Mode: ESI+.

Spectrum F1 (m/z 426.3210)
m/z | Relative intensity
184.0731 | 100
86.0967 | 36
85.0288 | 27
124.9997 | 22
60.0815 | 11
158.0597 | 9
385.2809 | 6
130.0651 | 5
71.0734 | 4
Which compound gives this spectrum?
By mass alone: 86.0967 C5H12N+, 85.0288 C4H5O2+, 60.0815 C3H10N+. Observed at 6.8 min.

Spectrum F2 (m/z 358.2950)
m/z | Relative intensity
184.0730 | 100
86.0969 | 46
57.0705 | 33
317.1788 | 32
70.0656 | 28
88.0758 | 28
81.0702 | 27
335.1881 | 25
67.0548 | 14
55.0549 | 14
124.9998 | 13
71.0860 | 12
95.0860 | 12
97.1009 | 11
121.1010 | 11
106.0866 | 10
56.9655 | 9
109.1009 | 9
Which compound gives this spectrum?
By mass alone: 106.0866 C4H12NO2+, 97.1009 C7H13+, 95.0860 C7H11+, 88.0758 C4H10NO+, 86.0969 C5H12N+, 81.0702 C6H9+, 71.0860 C5H11+, 70.0656 C4H8N+, 67.0548 C5H7+, 57.0705 C4H9+, 55.0549 C4H7+. Observed at 6.8 min.

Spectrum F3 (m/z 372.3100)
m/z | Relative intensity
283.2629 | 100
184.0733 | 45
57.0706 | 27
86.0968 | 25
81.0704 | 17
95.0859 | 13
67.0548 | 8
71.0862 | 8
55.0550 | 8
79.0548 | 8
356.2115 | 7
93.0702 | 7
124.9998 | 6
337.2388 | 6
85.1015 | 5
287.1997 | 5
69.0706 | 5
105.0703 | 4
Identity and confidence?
By mass alone: 95.0859 C7H11+, 93.0702 C7H9+, 86.0968 C5H12N+, 85.1015 C6H13+, 81.0704 C6H9+, 79.0548 C6H7+, 71.0862 C5H11+, 67.0548 C5H7+, 57.0706 C4H9+, 55.0550 C4H7+. Observed at 6.8 min.

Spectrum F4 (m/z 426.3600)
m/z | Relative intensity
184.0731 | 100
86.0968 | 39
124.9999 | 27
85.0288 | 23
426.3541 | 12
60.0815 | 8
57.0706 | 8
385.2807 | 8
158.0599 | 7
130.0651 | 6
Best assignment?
By mass alone: 86.0968 C5H12N+, 85.0288 C4H5O2+, 60.0815 C3H10N+, 57.0706 C4H9+. Observed at 6.8 min.

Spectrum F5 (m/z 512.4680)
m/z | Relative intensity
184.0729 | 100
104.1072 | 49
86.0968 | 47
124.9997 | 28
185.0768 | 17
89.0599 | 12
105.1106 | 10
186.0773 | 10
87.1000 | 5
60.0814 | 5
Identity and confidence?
By mass alone: 104.1072 C5H14NO+, 89.0599 C4H9O2+, 86.0968 C5H12N+, 60.0814 C3H10N+. Observed at 6.8 min.

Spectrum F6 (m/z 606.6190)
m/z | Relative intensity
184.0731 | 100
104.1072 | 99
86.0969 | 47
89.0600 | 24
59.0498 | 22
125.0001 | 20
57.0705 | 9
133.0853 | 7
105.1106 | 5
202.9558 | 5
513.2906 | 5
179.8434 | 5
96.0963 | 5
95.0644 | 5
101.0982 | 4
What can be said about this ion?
By mass alone: 104.1072 C5H14NO+, 89.0600 C4H9O2+, 86.0969 C5H12N+, 59.0498 C3H7O+, 57.0705 C4H9+. Observed at 6.8 min.

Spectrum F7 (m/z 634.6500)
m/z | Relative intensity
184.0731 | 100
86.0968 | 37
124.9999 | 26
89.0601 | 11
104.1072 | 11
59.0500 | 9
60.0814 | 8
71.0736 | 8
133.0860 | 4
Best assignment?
By mass alone: 104.1072 C5H14NO+, 89.0601 C4H9O2+, 86.0968 C5H12N+, 60.0814 C3H10N+, 59.0500 C3H7O+. Observed at 6.8 min.

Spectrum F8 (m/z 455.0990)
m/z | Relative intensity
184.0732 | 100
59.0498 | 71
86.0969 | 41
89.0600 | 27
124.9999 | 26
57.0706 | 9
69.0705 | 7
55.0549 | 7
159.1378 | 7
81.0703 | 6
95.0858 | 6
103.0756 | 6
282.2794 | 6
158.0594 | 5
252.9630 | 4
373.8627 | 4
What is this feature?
By mass alone: 95.0858 C7H11+, 89.0600 C4H9O2+, 86.0969 C5H12N+, 81.0703 C6H9+, 69.0705 C5H9+, 59.0498 C3H7O+, 57.0706 C4H9+, 55.0549 C4H7+. Observed at 6.8 min.

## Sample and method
MS platform: Q Exactive
Preparation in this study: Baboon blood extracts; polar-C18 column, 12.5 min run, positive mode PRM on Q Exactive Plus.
Study design: Targeted PRM metabolomics of blood from baboons, some infected with Trypanosoma cruzi (Chagas disease), sampled at several time points after infection. Runs include blanks, pooled QCs and a standard mix.
Run type: pooled QC
Method: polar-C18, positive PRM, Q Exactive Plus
Data set: Massive UTEP BB Pos PRM 04192019
